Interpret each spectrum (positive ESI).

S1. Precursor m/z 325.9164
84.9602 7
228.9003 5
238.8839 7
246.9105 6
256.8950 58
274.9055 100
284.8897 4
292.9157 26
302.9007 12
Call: Reads as inorganic or metal-containing ion. Estimated probability 0.80. tR 48 s.

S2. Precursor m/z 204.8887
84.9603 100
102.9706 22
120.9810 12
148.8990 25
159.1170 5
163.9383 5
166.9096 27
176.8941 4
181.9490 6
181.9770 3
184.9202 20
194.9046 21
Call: Reads as inorganic or metal-containing ion. Estimated probability 0.80. tR 48 s.

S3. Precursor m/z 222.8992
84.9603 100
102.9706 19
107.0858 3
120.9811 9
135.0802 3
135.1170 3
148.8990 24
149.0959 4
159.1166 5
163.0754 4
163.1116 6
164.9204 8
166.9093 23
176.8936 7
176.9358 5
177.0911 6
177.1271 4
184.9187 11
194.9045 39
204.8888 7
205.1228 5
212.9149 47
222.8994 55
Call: Reads as inorganic or metal-containing ion. Estimated probability 0.80. tR 49 s.

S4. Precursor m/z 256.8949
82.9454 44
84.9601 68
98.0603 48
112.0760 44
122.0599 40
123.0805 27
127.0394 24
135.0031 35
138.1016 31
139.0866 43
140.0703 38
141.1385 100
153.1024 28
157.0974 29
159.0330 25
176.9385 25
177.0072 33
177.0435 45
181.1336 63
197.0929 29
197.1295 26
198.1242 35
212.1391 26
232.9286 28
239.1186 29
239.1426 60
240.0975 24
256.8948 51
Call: Reads as inorganic or metal-containing ion. This scan alone may not settle the call. Estimated probability 0.78. tR 49 s.

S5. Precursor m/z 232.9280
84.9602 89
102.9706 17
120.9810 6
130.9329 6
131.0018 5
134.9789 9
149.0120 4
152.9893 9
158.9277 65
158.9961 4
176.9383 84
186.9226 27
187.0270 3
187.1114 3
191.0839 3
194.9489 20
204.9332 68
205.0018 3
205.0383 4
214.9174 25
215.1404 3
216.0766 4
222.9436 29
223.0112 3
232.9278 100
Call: Reads as inorganic or metal-containing ion. Estimated probability 0.80. tR 49 s.

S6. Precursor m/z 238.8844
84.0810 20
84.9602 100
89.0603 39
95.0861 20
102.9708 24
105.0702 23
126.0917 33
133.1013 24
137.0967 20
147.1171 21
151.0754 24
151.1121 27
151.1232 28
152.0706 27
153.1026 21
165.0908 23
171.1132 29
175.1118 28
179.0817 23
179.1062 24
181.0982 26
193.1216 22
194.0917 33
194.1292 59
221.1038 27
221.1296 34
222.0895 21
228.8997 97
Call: Reads as inorganic or metal-containing ion. This scan alone may not settle the call. Estimated probability 0.78. tR 50 s.

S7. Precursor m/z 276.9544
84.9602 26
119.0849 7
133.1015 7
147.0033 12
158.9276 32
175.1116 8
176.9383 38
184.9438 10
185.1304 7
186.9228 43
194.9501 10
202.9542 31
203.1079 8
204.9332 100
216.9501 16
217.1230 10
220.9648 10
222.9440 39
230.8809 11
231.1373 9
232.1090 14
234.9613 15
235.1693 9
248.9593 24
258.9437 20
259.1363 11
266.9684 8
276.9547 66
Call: Reads as inorganic or metal-containing ion. Estimated probability 0.80. tR 50 s.

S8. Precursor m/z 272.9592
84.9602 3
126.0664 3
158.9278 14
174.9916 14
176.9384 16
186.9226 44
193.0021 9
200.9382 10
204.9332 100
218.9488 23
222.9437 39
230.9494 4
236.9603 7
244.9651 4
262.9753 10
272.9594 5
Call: Reads as inorganic or metal-containing ion. Estimated probability 0.80. tR 55 s.

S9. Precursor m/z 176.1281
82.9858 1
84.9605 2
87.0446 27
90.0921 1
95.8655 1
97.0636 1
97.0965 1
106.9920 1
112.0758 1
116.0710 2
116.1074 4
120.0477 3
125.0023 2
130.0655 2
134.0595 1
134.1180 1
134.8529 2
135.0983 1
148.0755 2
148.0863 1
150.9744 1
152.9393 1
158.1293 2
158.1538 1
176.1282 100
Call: Ion C8H18NO3+, likely [M+H]+ of C8H17NO3; structure open. Estimated probability 0.88. tR 55 s.
Assigned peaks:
  176.1282: precursor
  134.1180: C6H16NO2+ (loss of C2H2O)
  116.1074: C6H14NO+ (loss of C2H4O2)
  116.0710: C5H10NO2+ (loss of C3H8O)
  112.0758: C6H10NO+ (loss of C2H8O2)
  90.0921: C4H12NO+ (loss of C4H6O2)
  87.0446: C4H7O2+ (loss of C4H11NO)

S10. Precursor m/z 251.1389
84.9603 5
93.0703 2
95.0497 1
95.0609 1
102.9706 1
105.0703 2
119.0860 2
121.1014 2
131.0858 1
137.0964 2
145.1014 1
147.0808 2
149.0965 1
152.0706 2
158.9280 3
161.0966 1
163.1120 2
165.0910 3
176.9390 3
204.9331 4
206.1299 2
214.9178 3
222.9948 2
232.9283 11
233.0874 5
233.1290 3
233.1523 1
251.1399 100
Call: Best ion formula, uncertain: C13H19N2O3+. tR 56 s.

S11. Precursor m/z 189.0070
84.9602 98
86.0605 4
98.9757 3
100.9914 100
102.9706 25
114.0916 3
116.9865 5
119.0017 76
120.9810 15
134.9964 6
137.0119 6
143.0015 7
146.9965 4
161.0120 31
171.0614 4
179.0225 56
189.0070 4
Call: Likely calcium adduct ion: CaC5H9O5+. Estimated probability 0.79. tR 56 s.

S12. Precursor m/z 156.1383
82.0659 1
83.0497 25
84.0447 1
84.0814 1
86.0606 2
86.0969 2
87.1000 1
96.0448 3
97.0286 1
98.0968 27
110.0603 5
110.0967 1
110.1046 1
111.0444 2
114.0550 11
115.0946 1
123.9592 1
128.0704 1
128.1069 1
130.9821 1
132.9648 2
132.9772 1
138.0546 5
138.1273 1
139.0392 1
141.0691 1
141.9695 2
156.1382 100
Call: Ion C9H18NO+, likely [M+H]+ of C9H17NO; structure open. Estimated probability 0.80. tR 57 s.
Assigned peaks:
  156.1382: precursor
  138.1273: C9H16N+ (loss of H2O)
  128.1069: C7H14NO+ (loss of C2H4)
  98.0968: C6H12N+ (loss of C3H6O)
  86.0969: C5H12N+ (loss of C4H6O)
  86.0606: C4H8NO+ (loss of C5H10)
  84.0814: C5H10N+ (loss of C4H8O)
  83.0497: C5H7O+ (loss of C4H11N)
  82.0659: C5H8N+ (loss of C4H10O)

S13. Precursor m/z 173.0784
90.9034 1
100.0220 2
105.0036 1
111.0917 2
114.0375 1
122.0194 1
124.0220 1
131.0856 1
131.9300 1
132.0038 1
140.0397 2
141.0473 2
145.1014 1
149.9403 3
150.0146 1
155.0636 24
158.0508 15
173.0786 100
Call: Best ion formula, uncertain: C6H14NaO4+. The call may need more than this one scan. tR 58 s.

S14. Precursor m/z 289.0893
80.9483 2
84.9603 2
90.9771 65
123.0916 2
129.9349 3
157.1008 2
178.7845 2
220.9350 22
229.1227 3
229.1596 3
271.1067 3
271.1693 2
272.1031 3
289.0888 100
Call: Best ion formula, uncertain: C10H18NaO8+. The call may need more than this one scan. tR 59 s.

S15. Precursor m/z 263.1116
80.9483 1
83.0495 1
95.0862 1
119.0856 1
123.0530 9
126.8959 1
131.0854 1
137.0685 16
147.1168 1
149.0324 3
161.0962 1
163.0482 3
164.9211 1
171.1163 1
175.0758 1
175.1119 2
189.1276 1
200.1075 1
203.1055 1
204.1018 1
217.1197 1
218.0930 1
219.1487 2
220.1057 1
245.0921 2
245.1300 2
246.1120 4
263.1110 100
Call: Best ion formula, uncertain: C10H16N4NaO3+. Another ion of the same compound would help confirm this. Estimated probability 0.69. tR 68 s.
Assigned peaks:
  263.1110: precursor
  220.1057: C9H15N3NaO2+ (loss of HNCO)
  163.0482: C6H8N2NaO2+ (loss of C4H8N2O)
  149.0324: C5H6N2NaO2+ (loss of C5H10N2O)
  137.0685: C5H10N2NaO+ (loss of C5H6N2O2)
  123.0530: C4H8N2NaO+ (loss of C6H8N2O2)
  95.0862: C7H11+ (loss of C3H5N4NaO3)
  83.0495: C5H7O+ (loss of C5H9N4NaO2)

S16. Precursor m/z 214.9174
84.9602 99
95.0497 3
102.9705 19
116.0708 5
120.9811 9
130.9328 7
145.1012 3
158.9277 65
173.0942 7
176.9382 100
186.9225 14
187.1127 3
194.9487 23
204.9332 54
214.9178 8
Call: Reads as inorganic or metal-containing ion. Estimated probability 0.80. tR 89 s.

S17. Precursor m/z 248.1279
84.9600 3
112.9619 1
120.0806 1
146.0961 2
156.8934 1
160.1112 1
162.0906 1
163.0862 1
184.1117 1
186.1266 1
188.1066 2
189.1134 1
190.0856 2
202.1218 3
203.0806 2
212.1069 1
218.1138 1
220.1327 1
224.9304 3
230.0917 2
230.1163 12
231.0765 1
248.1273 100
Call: Composition C14H18NO3+; not identified further. tR 90 s.

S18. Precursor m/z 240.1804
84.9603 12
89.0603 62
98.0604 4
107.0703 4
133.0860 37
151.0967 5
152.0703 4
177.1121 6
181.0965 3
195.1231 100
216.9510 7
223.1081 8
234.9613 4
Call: Likely 3,6,9,12-Tetraoxatetradecan-1-ol, CCOCCOCCOCCOCCO (C10H22O5, [M+NH4]+). Class: Organooxygen compounds. Estimated probability 0.71. tR 95 s.
Candidates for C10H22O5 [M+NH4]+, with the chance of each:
  3,6,9,12-Tetraoxatetradecan-1-ol, CCOCCOCCOCCOCCO 0.71
  something else 0.29
Assigned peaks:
  195.1231: C8H19O5+ (loss of C2H7N)
  177.1121: C8H17O4+ (loss of C2H9NO)
  151.0967: C6H15O4+ (*OCCOCCOCCO)
  89.0603: C4H9O2+ (loss of C6H17NO3)

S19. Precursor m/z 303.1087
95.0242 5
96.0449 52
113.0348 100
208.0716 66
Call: Candidate ion formulas, none certain: C14H15N4O4+ 0.86. The first would be C14H14N4O4 as [M+H]+. Under C14H15N4O4+: assigned ions: 208.0716 C9H10N3O3+, 113.0348 C4H5N2O2+, 96.0449 C5H6NO+, 95.0242 C4H3N2O+. tR 105 s.

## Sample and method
Source given for the study: environmental samples
Acquired on: Q Exactive
Preparation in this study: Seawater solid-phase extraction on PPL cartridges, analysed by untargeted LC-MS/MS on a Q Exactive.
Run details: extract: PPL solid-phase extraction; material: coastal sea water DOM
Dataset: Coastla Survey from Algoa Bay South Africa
